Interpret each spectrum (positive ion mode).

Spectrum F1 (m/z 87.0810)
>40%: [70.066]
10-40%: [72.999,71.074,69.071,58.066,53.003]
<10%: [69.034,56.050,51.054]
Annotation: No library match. No confident formula. Mass differences fit H2O to 69.071. Small ions: 69.071 C5H9+. It comes off at 20.8 min.

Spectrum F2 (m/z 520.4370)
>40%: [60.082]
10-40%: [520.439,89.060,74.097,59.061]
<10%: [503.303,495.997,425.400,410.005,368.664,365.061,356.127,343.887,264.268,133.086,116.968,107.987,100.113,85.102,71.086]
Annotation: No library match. No confident formula. Small ions: 133.086 C6H13O3+, 89.060 C4H9O2+, 85.102 C6H13+, 74.097 C4H12N+, 71.086 C5H11+. Possible markers: 89.060 (polyethylene glycol unit). It comes off at 20.8 min.

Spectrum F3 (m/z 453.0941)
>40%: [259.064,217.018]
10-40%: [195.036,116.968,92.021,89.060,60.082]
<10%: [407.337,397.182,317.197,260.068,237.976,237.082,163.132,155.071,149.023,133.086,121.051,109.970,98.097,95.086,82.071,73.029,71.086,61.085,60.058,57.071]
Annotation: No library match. No confident formula. Small ions: 89.060 C4H9O2+, 73.029 C3H5O2+. Possible markers: 89.060 (polyethylene glycol unit). It comes off at 20.8 min.

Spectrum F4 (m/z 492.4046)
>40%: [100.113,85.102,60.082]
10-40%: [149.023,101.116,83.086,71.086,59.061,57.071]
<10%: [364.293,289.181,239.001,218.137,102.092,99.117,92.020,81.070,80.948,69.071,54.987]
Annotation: Tentative composition C30H54NO4+. The call may need more than this one scan. It comes off at 20.8 min.
Annotated peaks: 57.071: C4H9+ | 69.071: C5H9+ | 71.086: C5H11+ | 81.070: C6H9+ | 83.086: C6H11+ | 85.102: C6H13+ | 99.117: C7H15+ | 149.023: C8H5O3+

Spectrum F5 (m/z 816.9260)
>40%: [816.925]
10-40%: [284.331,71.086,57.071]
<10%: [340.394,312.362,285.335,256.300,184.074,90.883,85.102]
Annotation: Tentative composition C57H118N+. It comes off at 20.8 min.
Annotated peaks: 57.071: C4H9+ | 71.086: C5H11+ | 85.102: C6H13+ | 816.925: precursor

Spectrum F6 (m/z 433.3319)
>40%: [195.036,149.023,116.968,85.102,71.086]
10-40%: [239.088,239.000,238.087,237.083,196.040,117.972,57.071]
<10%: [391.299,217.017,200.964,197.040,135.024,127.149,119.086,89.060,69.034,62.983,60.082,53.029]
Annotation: [M+H]+ of C27H44O4; a weak lead is 1-O-decyl 2-O-(7-methyloctyl) benzene-1,2-dicarboxylate, CCCCCCCCCCOC(=O)c1ccccc1C(=O)OCCCCCCC(C)C or something close to it. It comes off at 20.8 min.
Structure candidates for C27H44O4 [M+H]+, most likely first: 2-O-decyl 1-O-nonyl benzene-1,2-dicarboxylate, CCCCCCCCCCOC(=O)c1ccccc1C(=O)OCCCCCCCCC (0.11) | CC(C)CCCCCCCOC(=O)c1ccccc1C(=O)OCCCCCCC(C)C (0.05) | 1-O-decyl 2-O-(7-methyloctyl) benzene-1,2-dicarboxylate, CCCCCCCCCCOC(=O)c1ccccc1C(=O)OCCCCCCC(C)C (0.04) | other (0.80)
Annotated peaks: 57.071: C4H9+ | 71.086: C5H11+ | 85.102: C6H13+ | 119.086: C9H11+ | 127.149: C9H19+ | 149.023: C8H5O3+

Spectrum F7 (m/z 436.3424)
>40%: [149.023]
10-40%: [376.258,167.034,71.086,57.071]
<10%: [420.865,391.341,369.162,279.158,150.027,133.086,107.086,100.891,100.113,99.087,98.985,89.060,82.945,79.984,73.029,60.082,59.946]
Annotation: C26H46NO4+; most likely C26H42O4 as [M+NH4]+. No structure assigned. Class: Benzene and substituted derivatives. It comes off at 20.8 min.
Structure candidates for C26H42O4 [M+NH4]+, most likely first: Dinonyl phthalate, CCCCCCCCCOC(=O)c1ccccc1C(=O)OCCCCCCCCC (0.11) | Octyl decyl phthalate, CCCCCCCCCCOC(=O)c1ccccc1C(=O)OCCCCCCCC (0.05) | 1-O-heptyl 2-O-undecyl benzene-1,2-dicarboxylate, CCCCCCCCCCCOC(=O)c1ccccc1C(=O)OCCCCCCC (0.04) | bis(2-ethylheptyl) benzene-1,2-dicarboxylate, CCCCCC(CC)COC(=O)c1ccccc1C(=O)OCC(CC)CCCCC (0.03) | other (0.77)
Annotated peaks: 57.071: C4H9+ | 71.086: C5H11+ | 73.029: C3H5O2+ | 149.023: C8H5O3+ | 167.034: C8H7O4+

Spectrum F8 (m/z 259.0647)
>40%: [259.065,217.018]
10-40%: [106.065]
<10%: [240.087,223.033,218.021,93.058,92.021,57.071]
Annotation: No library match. Tentative formulas, best first: C12H11N4OS+ (score 0.90, explains 60%). Top candidate: [M+H]+ of C12H10N4OS. If C12H11N4OS+: peaks explained: 217.018 C9H5N4OS+, 106.065 C7H8N+. Mass differences fit C3H6 to 217.018. It comes off at 20.8 min.

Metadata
Organism or sample type: Homo sapiens
Mass spectrometer: Q-Exactive MS
Study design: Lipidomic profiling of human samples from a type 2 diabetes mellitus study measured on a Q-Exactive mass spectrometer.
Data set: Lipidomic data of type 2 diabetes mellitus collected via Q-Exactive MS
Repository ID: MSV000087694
